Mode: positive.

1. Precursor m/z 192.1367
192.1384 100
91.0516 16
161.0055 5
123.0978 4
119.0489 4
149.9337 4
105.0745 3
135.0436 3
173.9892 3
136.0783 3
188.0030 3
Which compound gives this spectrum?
The ion is C12H18NO+. A better scan would help confirm this. RT = 186 s

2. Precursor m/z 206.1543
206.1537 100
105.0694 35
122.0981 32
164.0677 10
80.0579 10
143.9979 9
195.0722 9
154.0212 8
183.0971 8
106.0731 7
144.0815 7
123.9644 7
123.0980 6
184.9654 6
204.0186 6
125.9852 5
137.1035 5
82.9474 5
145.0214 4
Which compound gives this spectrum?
The ion is C13H20NO+. A better scan would help confirm this. RT = 194 s

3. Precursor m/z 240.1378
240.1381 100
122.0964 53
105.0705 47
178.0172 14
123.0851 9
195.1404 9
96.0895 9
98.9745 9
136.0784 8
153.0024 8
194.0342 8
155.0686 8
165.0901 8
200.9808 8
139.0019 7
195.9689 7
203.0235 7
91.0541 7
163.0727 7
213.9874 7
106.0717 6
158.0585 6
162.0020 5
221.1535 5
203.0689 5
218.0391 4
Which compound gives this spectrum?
Ion C16H18NO+, likely [M+H]+ of C16H17NO; structure open. RT = 205 s

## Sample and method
Species: Homo sapiens
Mass spectrometer: maXis
Material: feces
Clinical group: healthy
Method: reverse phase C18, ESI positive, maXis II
Extract: methanol-water (1:1)
Study: twin study
Repository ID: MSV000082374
